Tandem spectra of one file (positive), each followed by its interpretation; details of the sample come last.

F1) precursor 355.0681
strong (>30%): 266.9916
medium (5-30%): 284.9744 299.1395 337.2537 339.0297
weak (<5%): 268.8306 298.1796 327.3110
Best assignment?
Likely siloxane background ion. A better scan would help confirm this. Retention time: 1192 s.

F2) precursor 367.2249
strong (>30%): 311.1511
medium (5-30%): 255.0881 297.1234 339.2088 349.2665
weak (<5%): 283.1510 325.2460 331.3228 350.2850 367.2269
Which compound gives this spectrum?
The ion is C24H31O3+. Another ion of the same compound would help confirm this. Some main peaks are unassigned, so the spectrum may be mixed. Retention time: 1202 s.

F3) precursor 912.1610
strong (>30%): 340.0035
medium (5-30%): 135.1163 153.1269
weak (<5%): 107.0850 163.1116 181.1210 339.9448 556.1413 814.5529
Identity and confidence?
Tentatively 3-Hydroxy-3-methylglutaryl-CoA, CC(O)(CC(=O)O)CC(=O)SCCNC(=O)CCNC(=O)C(O)C(C)(C)COP(=O)(O)OP(=O)(O)OCC1OC(n2cnc3c(N)ncnc32)C(O)C1OP(=O)(O)O or a related isomer (C27H44N7O20P3S, [M+H]+). Retention time: 1203 s.
Peak formulas, by exact mass: m/z 163.1116 C11H15O+; m/z 153.1269 C10H17O+; m/z 135.1163 C10H15+
Candidates for C27H44N7O20P3S [M+H]+, with the chance of each: 3-Hydroxy-3-methylglutaryl-CoA, CC(O)(CC(=O)O)CC(=O)SCCNC(=O)CCNC(=O)C(O)C(C)(C)COP(=O)(O)OP(=O)(O)OCC1OC(n2cnc3c(N)ncnc32)C(O)C1OP(=O)(O)O 0.38; other 0.62

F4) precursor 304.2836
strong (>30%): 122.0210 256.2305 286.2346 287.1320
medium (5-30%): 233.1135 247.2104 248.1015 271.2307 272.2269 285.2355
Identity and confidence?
Best ion formula, uncertain: C17H38NO3+. A better scan would help confirm this. Some main peaks are unassigned, so the spectrum may be mixed. Retention time: 1207 s.

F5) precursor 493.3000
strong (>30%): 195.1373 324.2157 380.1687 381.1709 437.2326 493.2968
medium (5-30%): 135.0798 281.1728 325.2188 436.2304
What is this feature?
By mass alone: 135.0798 C9H11O+. Formula: undetermined. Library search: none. Retention time: 1215 s.

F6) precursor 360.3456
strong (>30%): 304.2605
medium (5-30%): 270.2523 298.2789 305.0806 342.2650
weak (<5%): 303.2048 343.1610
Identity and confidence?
Best ion formula, uncertain: C21H46NO3+. A better scan would help confirm this. Some main peaks are unassigned, so the spectrum may be mixed. Retention time: 1222 s.

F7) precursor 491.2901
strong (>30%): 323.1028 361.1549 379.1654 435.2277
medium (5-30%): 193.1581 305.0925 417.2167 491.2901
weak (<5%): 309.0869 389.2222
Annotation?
Likely formula C28H43O5P ([M+H]+, ion C28H44O5P+). Retention time: 1225 s.
Peak formulas, by exact mass: m/z 491.2901 C28H44O5P+ (precursor); m/z 435.2277 C24H36O5P+; m/z 417.2167 C24H34O4P+; m/z 379.1654 C20H28O5P+; m/z 361.1549 C20H26O4P+; m/z 323.1028 C16H20O5P+; m/z 305.0925 C16H18O4P+; m/z 193.1581 C13H21O+

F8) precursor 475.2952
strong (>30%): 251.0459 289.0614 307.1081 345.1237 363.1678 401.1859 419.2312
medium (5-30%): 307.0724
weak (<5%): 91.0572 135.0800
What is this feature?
Best ion formula, uncertain: C28H44O4P+. This spectrum alone may not be enough to confirm it. Some main peaks are unassigned, so the spectrum may be mixed. Retention time: 1225 s.

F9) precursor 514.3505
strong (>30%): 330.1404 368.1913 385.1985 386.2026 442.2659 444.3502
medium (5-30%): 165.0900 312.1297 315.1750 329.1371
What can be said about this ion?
Best ion formula, uncertain: C31H48NO5+. A better scan would help confirm this. Some main peaks are unassigned, so the spectrum may be mixed. Retention time: 1226 s.

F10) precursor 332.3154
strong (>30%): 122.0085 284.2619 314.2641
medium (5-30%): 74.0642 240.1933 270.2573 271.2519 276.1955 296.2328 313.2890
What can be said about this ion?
Best ion formula, uncertain: C19H42NO3+. A better scan would help confirm this. Some main peaks are unassigned, so the spectrum may be mixed. Retention time: 1230 s.

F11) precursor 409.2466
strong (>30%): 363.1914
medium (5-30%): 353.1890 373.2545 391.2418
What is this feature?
Best ion formula, uncertain: C25H33N2O3+. A better scan would help confirm this. Some main peaks are unassigned, so the spectrum may be mixed. Retention time: 1234 s.

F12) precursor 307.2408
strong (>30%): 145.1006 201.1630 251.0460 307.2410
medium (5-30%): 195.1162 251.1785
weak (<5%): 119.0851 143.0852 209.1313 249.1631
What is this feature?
Mass differences fit C4H8 to 251.1785. By mass alone: 145.1006 C11H13+, 119.0851 C9H11+. Formula: undetermined. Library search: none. Retention time: 1237 s.

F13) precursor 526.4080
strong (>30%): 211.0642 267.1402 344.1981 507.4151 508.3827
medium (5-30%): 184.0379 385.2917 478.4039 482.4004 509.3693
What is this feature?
Best ion formula, uncertain: C30H56NO6+. Retention time: 1251 s.

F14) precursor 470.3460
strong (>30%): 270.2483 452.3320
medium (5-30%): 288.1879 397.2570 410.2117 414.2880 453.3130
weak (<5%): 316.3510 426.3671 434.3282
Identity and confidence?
Best ion formula, uncertain: C26H48NO6+. A better scan would help confirm this. Retention time: 1254 s.

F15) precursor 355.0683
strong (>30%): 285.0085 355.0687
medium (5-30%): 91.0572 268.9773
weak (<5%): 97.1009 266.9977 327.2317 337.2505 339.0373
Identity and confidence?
Likely siloxane background ion. Retention time: 1256 s.

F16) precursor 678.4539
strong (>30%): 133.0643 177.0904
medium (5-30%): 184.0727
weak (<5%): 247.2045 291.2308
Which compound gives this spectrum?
Best ion formula, uncertain: C38H64NO9+. Retention time: 1257 s.
Peak formulas, by exact mass: m/z 184.0727 C9H12O4+•; m/z 177.0904 C11H13O2+; m/z 133.0643 C9H9O+

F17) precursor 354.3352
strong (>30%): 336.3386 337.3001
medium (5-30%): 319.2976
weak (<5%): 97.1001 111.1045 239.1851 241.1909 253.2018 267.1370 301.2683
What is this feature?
Best ion formula, uncertain: C22H44NO2+. Retention time: 1269 s.

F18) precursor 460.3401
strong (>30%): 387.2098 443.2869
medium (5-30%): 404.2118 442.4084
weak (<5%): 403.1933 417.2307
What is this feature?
The ion is C28H46NO4+. A better scan would help confirm this. Some main peaks are unassigned, so the spectrum may be mixed. Retention time: 1270 s.

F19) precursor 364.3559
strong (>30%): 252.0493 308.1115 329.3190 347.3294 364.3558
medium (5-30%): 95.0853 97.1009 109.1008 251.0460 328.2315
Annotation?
A weak lead: FA 24:2 amide, C24H45NO, [M+H]+. Retention time: 1271 s.
Peak formulas, by exact mass: m/z 364.3558 C24H46NO+ (precursor); m/z 347.3294 C24H43O+; m/z 329.3190 C24H41+; m/z 109.1008 C8H13+; m/z 97.1009 C7H13+; m/z 95.0853 C7H11+

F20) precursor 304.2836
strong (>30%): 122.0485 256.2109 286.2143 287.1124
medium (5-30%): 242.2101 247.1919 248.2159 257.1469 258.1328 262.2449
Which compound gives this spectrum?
The ion is C17H38NO3+. A better scan would help confirm this. Some main peaks are unassigned, so the spectrum may be mixed. Retention time: 1273 s.

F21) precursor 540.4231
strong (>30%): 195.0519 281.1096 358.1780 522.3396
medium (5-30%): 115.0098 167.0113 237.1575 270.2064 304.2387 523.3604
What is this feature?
Best ion formula, uncertain: C31H58NO6+. Some main peaks are unassigned, so the spectrum may be mixed. Retention time: 1276 s.

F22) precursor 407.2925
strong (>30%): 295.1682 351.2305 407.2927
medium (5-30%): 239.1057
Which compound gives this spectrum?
Best ion formula, uncertain: C28H39O2+. Retention time: 1276 s.
Peak formulas, by exact mass: m/z 407.2927 C28H39O2+ (precursor); m/z 351.2305 C24H31O2+; m/z 295.1682 C20H23O2+; m/z 239.1057 C16H15O2+
Candidates for C28H38O2 [M+H]+, with the chance of each: CC(C)(C)c1cc2c(c(-c3c(O)c(C(C)(C)C)cc4c3CCCC4)c1O)CCCC2 0.26; CC(C)=CC1=CC(=C2C=C(C(C)(C)C)C(=O)C(C(C)(C)C)=C2)C=C(C(C)(C)C)C1=O 0.05; CC(C)C1=CC(=C=C2C=C(C(C)(C)C)C(=O)C(C(C)(C)C)=C2)C=C(C(C)(C)C)C1=O (in silico) 0.03; other 0.66

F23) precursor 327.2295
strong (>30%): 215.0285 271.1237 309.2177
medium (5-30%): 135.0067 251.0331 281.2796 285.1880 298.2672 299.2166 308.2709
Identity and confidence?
Best ion formula, uncertain: C22H31O2+. A better scan would help confirm this. Some main peaks are unassigned, so the spectrum may be mixed. Retention time: 1279 s.

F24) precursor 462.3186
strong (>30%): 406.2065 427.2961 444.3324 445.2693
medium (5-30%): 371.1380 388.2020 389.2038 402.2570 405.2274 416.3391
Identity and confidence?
Best ion formula, uncertain: C27H44NO5+. A better scan would help confirm this. Some main peaks are unassigned, so the spectrum may be mixed. Retention time: 1284 s.

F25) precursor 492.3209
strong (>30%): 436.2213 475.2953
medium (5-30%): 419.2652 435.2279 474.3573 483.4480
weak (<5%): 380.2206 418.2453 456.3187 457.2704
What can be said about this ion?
Best ion formula, uncertain: C28H47NO4P+. Another ion of the same compound would help confirm this. Retention time: 1293 s.
Peak formulas, by exact mass: m/z 475.2953 C28H44O4P+

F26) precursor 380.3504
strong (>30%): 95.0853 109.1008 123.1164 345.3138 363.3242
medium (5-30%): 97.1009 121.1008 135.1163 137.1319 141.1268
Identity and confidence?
Likely formula C24H42O2 ([M+NH4]+, ion C24H46NO2+). Retention time: 1298 s.
Peak formulas, by exact mass: m/z 363.3242 C24H43O2+; m/z 345.3138 C24H41O+; m/z 141.1268 C9H17O+; m/z 137.1319 C10H17+; m/z 135.1163 C10H15+; m/z 123.1164 C9H15+; m/z 121.1008 C9H13+; m/z 109.1008 C8H13+; m/z 97.1009 C7H13+; m/z 95.0853 C7H11+

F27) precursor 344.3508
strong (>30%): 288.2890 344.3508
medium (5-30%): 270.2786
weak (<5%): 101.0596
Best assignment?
Best ion formula, uncertain: C21H46NO2+. Retention time: 1302 s.
Peak formulas, by exact mass: m/z 344.3508 C21H46NO2+ (precursor); m/z 288.2890 C17H38NO2+; m/z 270.2786 C17H36NO+; m/z 101.0596 C5H9O2+

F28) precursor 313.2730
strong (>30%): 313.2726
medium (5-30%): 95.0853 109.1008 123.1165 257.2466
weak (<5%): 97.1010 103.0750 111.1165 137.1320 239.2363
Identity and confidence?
Probably MG 16:0, C19H38O4, as [M+H-H2O]+. Retention time: 1308 s.
Peak formulas, by exact mass: m/z 313.2726 C19H37O3+ (precursor); m/z 257.2466 C16H33O2+; m/z 239.2363 C16H31O+; m/z 137.1320 C10H17+; m/z 123.1165 C9H15+; m/z 111.1165 C8H15+; m/z 109.1008 C8H13+; m/z 103.0750 C5H11O2+; m/z 97.1010 C7H13+; m/z 95.0853 C7H11+

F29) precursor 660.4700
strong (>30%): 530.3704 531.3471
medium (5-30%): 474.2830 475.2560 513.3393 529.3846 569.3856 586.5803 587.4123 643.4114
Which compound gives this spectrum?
Best ion formula, uncertain: C39H64NO7+. What was isolated is the M+2 isotope of that ion. Retention time: 1311 s.

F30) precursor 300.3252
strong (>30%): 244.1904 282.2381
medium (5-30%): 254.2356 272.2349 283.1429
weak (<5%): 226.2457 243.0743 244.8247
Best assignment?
The ion is C19H42NO+. A better scan would help confirm this. Some main peaks are unassigned, so the spectrum may be mixed. Retention time: 1315 s.

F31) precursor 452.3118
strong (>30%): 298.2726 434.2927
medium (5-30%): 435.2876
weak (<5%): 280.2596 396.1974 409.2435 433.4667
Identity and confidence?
The ion is C22H47NO6P+. A better scan would help confirm this. Some main peaks are unassigned, so the spectrum may be mixed. Retention time: 1318 s.

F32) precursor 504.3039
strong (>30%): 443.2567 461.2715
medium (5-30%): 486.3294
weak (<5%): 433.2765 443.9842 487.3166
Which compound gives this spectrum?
The ion is C23H48NNaO7P+. A better scan would help confirm this. Some main peaks are unassigned, so the spectrum may be mixed. Retention time: 1322 s.

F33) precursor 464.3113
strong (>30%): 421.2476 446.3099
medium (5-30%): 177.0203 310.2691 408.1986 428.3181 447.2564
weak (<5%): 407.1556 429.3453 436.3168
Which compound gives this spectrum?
The ion is C23H47NO6P+. A better scan would help confirm this. Some main peaks are unassigned, so the spectrum may be mixed. Retention time: 1327 s.

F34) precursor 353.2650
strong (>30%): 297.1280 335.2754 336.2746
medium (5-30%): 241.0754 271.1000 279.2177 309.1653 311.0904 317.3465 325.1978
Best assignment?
Best ion formula, uncertain: C19H38NaO4+. Another ion of the same compound would help confirm this. Some main peaks are unassigned, so the spectrum may be mixed. Retention time: 1337 s.

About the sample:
Sample origin: Homo sapiens
Acquired on: LTQ Orbitrap Velos
Preparation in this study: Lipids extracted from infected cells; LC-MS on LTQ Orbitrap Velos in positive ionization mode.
Sample: method: lipidomics, positive ionization, LTQ Orbitrap Velos; treatment: mock infection; strain: 2B4; time: 12 h post-infection; dose: MOI 5; material: cells
Project: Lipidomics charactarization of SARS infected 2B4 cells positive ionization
